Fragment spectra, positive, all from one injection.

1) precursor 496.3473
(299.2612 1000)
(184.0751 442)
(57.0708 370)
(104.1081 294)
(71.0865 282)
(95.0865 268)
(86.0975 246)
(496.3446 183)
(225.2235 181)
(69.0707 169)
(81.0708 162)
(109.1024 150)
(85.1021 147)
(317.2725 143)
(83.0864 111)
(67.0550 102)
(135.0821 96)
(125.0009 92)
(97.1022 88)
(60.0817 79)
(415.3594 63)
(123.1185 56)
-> Tentative formulas, best first: C28H50NO4S+ (93% of fragment height); C24H50NO9+ (90% of fragment height). Low-mass fragments fit 109.1024 C8H13+, 104.1081 C5H14NO+, 97.1022 C7H13+, 95.0865 C7H11+, 86.0975 C5H12N+, 85.1021 C6H13+, 83.0864 C6H11+, 81.0708 C6H9+, 71.0865 C5H11+, 69.0707 C5H9+, 67.0550 C5H7+, 60.0817 C3H10N+, 57.0708 C4H9+. Commonly read as 104.1081 (choline), though other structures fit. Retention 7.8 min.

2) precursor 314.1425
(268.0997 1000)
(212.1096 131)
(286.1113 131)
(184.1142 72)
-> Tentative formulas, best first: C15H24NO4S+ (89% of fragment height). If right, neutral C15H23NO4S, [M+H]+. Assuming C15H24NO4S+: fragment formulas: 286.1113 C13H20NO4S+, 268.0997 C13H18NO3S+, 212.1096 C11H18NOS+, 184.1142 C10H18NS+. Neutral losses: C2H4 to 286.1113, C2H6O to 268.0997. Retention 7.8 min.

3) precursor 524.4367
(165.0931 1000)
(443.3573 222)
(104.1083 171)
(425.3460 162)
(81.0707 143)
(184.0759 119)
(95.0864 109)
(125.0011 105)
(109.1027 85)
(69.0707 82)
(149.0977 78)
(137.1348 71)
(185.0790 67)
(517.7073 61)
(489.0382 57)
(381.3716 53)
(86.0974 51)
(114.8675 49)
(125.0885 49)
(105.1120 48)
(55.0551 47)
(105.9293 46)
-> Ion formula probably C31H58NO5+. This scan alone may not settle the call. Some main peaks are unassigned, so the spectrum may be mixed. Retention 7.8 min.

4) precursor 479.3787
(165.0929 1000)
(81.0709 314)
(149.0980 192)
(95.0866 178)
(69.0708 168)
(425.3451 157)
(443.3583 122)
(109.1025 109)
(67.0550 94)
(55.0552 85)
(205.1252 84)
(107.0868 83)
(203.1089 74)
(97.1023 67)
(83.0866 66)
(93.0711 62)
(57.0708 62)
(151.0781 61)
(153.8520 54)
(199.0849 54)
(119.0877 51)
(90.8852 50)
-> Ion formula C29H51O5+; adduct and structure open. Some main peaks are unassigned, so the spectrum may be mixed. Retention 7.8 min.

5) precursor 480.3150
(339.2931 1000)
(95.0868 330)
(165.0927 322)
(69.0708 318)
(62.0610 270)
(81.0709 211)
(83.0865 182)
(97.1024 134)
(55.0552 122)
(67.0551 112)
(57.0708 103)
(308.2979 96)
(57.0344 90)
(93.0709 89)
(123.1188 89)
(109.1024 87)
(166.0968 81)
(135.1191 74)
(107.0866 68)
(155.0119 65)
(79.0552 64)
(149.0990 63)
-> Ion formula probably C27H46NO4S+. The call may need more than this one scan. Estimated probability 0.62. Retention 7.8 min.
Peak assignments: 55.0552 C4H7+; 57.0344 C3H5O+; 57.0708 C4H9+; 62.0610 C2H8NO+; 67.0551 C5H7+; 69.0708 C5H9+; 79.0552 C6H7+; 81.0709 C6H9+; 83.0865 C6H11+; 93.0709 C7H9+; 95.0868 C7H11+; 97.1024 C7H13+; 107.0866 C8H11+; 109.1024 C8H13+; 149.0990 C7H17OS+; 165.0927 C10H13O2+; 308.2979 C20H38NO+

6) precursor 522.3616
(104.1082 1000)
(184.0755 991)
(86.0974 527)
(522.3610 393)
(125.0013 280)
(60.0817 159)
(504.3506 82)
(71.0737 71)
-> Ion formula probably C26H53NO7P+. This scan alone may not settle the call. Estimated probability 0.81. Retention 7.8 min.
Peak assignments: 60.0817 C3H10N+; 86.0974 C5H12N+; 104.1082 C5H14NO+; 125.0013 C2H6O4P+; 184.0755 C12H10NO+; 522.3610 C26H53NO7P+ precursor

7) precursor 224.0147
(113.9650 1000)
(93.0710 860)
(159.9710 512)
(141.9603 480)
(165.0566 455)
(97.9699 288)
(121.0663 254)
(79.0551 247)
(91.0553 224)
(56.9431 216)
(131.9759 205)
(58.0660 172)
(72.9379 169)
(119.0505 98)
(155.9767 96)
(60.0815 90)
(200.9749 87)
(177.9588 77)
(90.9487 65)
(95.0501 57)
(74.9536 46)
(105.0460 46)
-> Not annotated. Retention 7.8 min.

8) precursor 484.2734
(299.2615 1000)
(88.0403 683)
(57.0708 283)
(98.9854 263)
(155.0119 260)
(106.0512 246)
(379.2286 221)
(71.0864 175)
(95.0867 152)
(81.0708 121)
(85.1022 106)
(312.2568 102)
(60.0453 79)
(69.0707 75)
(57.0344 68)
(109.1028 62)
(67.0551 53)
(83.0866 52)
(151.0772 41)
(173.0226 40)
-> Low-mass fragments fit 95.0867 C7H11+, 88.0403 C3H6NO2+, 85.1022 C6H13+, 83.0866 C6H11+, 81.0708 C6H9+, 71.0864 C5H11+, 69.0707 C5H9+, 67.0551 C5H7+, 60.0453 C2H6NO+, 57.0708 C4H9+, 57.0344 C3H5O+. Retention 7.8 min.

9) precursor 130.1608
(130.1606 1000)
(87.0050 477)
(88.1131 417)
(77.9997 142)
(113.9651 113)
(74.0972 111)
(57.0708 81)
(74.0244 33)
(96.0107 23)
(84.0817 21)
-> Neutral losses: C3H6 to 88.1131, C4H8 to 74.0972. Low-mass fragments fit 88.1131 C5H14N+, 74.0972 C4H12N+, 57.0708 C4H9+. Retention 7.8 min.

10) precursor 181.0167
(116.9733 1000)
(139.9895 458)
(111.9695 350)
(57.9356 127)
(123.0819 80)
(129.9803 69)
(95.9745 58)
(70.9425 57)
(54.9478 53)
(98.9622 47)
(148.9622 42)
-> Likely inorganic or metal-containing ion. Estimated probability 0.80. Retention 7.8 min.

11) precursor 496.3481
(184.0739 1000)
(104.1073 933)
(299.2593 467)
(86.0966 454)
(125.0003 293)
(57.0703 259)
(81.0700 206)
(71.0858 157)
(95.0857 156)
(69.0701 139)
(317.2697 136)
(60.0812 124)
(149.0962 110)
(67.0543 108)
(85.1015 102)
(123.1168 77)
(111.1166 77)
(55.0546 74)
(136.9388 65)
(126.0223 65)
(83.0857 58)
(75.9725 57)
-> Tentative formulas, best first: C24H50NO9+ (88% of fragment height); C28H50NO4S+ (91% of fragment height). Low-mass fragments fit 123.1168 C9H15+, 111.1166 C8H15+, 104.1073 C5H14NO+, 95.0857 C7H11+, 86.0966 C5H12N+, 85.1015 C6H13+, 83.0857 C6H11+, 81.0700 C6H9+, 71.0858 C5H11+, 69.0701 C5H9+, 67.0543 C5H7+, 60.0812 C3H10N+, 57.0703 C4H9+, 55.0546 C4H7+. Commonly read as 104.1073 (choline), though other structures fit. Retention 7.8 min.

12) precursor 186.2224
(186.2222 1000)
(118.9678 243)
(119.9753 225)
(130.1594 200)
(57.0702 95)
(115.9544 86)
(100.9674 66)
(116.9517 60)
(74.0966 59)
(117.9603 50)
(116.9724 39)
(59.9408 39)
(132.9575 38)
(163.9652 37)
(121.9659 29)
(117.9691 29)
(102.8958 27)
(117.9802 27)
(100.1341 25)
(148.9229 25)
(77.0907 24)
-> Ion formula C12H28N+; adduct and structure open. Retention 7.8 min.

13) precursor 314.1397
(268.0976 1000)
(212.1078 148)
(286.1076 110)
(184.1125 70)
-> Tentatively Coumarin 314, CCOC(=O)c1cc2cc3c4c(c2oc1=O)CCCN4CCC3 (C18H19NO4, [M+H]+). Class: Coumarins and derivatives. Estimated probability 0.52. Retention 7.8 min.
Peak assignments: 184.1125 C13H14N+; 212.1078 C14H14NO+; 268.0976 C16H14NO3+; 286.1076 C16H16NO4+
Chance of each structure for C18H19NO4 [M+H]+: Coumarin 314, CCOC(=O)c1cc2cc3c4c(c2oc1=O)CCCN4CCC3, p=0.52; not listed, p=0.48

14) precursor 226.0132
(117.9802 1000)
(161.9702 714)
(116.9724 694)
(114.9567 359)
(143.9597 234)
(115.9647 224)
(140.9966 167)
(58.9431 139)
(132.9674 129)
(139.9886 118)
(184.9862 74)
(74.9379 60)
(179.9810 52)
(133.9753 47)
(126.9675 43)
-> Likely inorganic or metal-containing ion. Estimated probability 0.80. Retention 7.8 min.

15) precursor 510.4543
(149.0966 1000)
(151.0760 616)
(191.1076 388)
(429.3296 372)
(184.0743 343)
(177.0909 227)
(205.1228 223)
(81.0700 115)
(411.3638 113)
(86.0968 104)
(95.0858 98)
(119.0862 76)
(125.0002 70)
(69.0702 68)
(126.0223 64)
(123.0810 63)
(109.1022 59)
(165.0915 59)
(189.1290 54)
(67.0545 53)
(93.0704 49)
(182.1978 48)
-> Tentative formulas, best first: C31H60NO4+ (86% of fragment height). Assuming C31H60NO4+: peaks explained: 411.3638 C29H47O+, 205.1228 C13H17O2+, 191.1076 C12H15O2+, 189.1290 C13H17O+, 177.0909 C11H13O2+, 165.0915 C10H13O2+, 151.0760 C9H11O2+, 149.0966 C10H13O+, 123.0810 C8H11O+, 119.0862 C9H11+, 109.1022 C8H13+, 95.0858 C7H11+, 93.0704 C7H9+, 86.0968 C5H12N+, 81.0700 C6H9+, 69.0702 C5H9+, 67.0545 C5H7+. Retention 7.8 min.

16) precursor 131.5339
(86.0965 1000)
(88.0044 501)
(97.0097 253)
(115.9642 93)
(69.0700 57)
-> Not annotated. Retention 7.9 min.

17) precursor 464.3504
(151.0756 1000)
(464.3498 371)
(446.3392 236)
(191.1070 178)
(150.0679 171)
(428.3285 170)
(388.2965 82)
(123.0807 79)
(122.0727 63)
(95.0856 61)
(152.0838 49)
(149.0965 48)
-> Tentative formulas, best first: C26H46N3O4+ (100% of fragment height). Neutral losses: H2O to 446.3392, 2 H2O to 428.3285. Low-mass fragments fit 95.0856 C7H11+. Retention 7.9 min.

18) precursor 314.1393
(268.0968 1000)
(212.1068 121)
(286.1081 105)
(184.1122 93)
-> Tentatively Coumarin 314, CCOC(=O)c1cc2cc3c4c(c2oc1=O)CCCN4CCC3 (C18H19NO4, [M+H]+). Class: Coumarins and derivatives. Estimated probability 0.52. Retention 7.9 min.
Peak assignments: 184.1122 C13H14N+; 212.1068 C14H14NO+; 268.0968 C16H14NO3+; 286.1081 C16H16NO4+
Chance of each structure for C18H19NO4 [M+H]+: Coumarin 314, CCOC(=O)c1cc2cc3c4c(c2oc1=O)CCCN4CCC3, p=0.52; not listed, p=0.48

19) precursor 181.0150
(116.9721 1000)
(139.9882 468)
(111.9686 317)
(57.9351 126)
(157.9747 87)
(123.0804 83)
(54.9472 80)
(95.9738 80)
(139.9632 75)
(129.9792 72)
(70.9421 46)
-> Likely inorganic or metal-containing ion. Estimated probability 0.80. Retention 7.9 min.

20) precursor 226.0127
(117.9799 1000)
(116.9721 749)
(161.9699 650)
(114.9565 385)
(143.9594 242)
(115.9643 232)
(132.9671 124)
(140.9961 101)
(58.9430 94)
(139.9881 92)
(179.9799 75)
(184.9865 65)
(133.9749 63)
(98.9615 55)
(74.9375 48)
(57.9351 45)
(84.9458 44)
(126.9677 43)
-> Likely inorganic or metal-containing ion. Estimated probability 0.80. Retention 7.9 min.

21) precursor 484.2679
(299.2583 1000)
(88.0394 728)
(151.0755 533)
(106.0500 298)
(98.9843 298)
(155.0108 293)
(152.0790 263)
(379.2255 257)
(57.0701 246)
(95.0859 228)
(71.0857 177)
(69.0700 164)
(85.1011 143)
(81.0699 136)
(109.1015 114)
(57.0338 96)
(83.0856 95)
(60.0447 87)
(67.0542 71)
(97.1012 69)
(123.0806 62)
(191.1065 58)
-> Tentatively the lipid LPS 15:0 (C21H42NO9P, [M+H]+). Estimated probability 0.59. Retention 7.9 min.
Peak assignments: 57.0338 C3H5O+; 57.0701 C4H9+; 60.0447 C2H6NO+; 67.0542 C5H7+; 69.0700 C5H9+; 71.0857 C5H11+; 81.0699 C6H9+; 83.0856 C6H11+; 85.1011 C6H13+; 88.0394 C3H6NO2+; 95.0859 C7H11+; 97.1012 C7H13+; 98.9843 H4O4P+; 106.0500 C3H8NO3+; 109.1015 C8H13+; 123.0806 C8H11O+; 151.0755 C9H11O2+; 155.0108 C3H8O5P+; 191.1065 C12H15O2+; 299.2583 C18H35O3+; 379.2255 C18H36O6P+

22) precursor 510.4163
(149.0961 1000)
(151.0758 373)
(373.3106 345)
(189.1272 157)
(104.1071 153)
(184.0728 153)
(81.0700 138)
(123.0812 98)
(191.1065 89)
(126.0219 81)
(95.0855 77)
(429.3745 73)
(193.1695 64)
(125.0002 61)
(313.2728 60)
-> Low-mass fragments fit 104.1071 C5H14NO+, 95.0855 C7H11+, 81.0700 C6H9+. Commonly read as 104.1071 (choline), though other structures fit. Retention 7.9 min.

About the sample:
Species: Mus musculus
MS platform: Q Exactive
Study: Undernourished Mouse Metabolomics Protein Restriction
